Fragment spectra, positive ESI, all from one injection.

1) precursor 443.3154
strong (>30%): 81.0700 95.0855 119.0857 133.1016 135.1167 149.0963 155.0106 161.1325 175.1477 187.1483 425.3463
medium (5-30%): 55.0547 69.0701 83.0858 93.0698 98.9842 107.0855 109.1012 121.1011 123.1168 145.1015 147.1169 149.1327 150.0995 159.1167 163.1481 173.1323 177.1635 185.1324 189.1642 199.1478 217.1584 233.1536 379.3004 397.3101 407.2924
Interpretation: Ion C28H43O4+, likely [M+H]+ of C28H42O4; structure open. Confidence 0.87. Elutes at 355 s.
Peak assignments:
55.0547 C4H7+
69.0701 C5H9+
81.0700 C6H9+
83.0858 C6H11+
93.0698 C7H9+
95.0855 C7H11+
107.0855 C8H11+
109.1012 C8H13+
119.0857 C9H11+
121.1011 C9H13+
123.1168 C9H15+
133.1016 C10H13+
135.1167 C10H15+
145.1015 C11H13+
147.1169 C11H15+
149.0963 C10H13O+
149.1327 C11H17+
159.1167 C12H15+
161.1325 C12H17+
163.1481 C12H19+
173.1323 C13H17+
175.1477 C13H19+
177.1635 C13H21+
185.1324 C14H17+
187.1483 C14H19+
189.1642 C14H21+
199.1478 C15H19+
217.1584 C15H21O+
233.1536 C15H21O2+
379.3004 C27H39O+ (loss of CH2O2 + H2O)
397.3101 C27H41O2+ (loss of CH2O2)

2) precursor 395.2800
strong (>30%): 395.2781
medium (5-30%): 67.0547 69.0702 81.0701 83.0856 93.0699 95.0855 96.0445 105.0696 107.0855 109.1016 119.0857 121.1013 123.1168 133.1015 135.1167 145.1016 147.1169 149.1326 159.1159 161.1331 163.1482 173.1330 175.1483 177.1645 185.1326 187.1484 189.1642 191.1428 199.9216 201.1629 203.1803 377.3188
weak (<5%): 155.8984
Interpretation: Ion formula probably C23H39O5+. Confidence 0.70. Elutes at 366 s.
Peak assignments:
67.0547 C5H7+
69.0702 C5H9+
81.0701 C6H9+
83.0856 C6H11+
93.0699 C7H9+
95.0855 C7H11+
105.0696 C8H9+
107.0855 C8H11+
109.1016 C8H13+
119.0857 C9H11+
121.1013 C9H13+
123.1168 C9H15+
133.1015 C10H13+
135.1167 C10H15+
145.1016 C11H13+
147.1169 C11H15+
149.1326 C11H17+
159.1159 C12H15+
161.1331 C12H17+
163.1482 C12H19+
173.1330 C13H17+
175.1483 C13H19+
177.1645 C13H21+
185.1326 C14H17+
187.1484 C14H19+
189.1642 C14H21+
191.1428 C13H19O+
201.1629 C15H21+
203.1803 C15H23+
395.2781 C23H39O5+ precursor

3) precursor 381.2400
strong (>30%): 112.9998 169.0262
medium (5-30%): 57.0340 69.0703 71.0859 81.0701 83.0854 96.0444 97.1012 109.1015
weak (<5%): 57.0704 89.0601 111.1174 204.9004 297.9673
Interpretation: Tentatively Tri(butoxyethyl)phosphate, CCCCOCCOP(=O)(OCCOCCCC)OCCOCCCC (C18H39O7P, [M+H-H2O]+). This ion alone may not settle the call. Confidence 0.56. Elutes at 391 s.
Peak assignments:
57.0340 C3H5O+
57.0704 C4H9+
69.0703 C5H9+
71.0859 C5H11+
81.0701 C6H9+
83.0854 C6H11+
89.0601 C4H9O2+
97.1012 C7H13+
109.1015 C8H13+
111.1174 C8H15+
112.9998 CH6O4P+
169.0262 C4H10O5P+

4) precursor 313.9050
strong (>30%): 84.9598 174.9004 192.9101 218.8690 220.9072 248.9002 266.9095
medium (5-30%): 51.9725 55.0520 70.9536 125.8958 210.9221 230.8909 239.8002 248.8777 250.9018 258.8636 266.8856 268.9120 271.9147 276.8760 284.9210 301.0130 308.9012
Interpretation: Reads as inorganic or metal-containing ion. Confidence 0.80. Elutes at 715 s.

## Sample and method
Organism: Mus musculus
MS platform: Q Exactive
Run details: time: surgery; treatment: BBS (control); extract: methanol-water (1:1); sleep: sleep deprivation; strain: C57BL/6N; latitude and longitude as deposited: 42.06 N, 87.67 W; method: C18 reverse phase, positive mode, Q Exactive; material: stool
Study: ONR Primary - Stool
MassIVE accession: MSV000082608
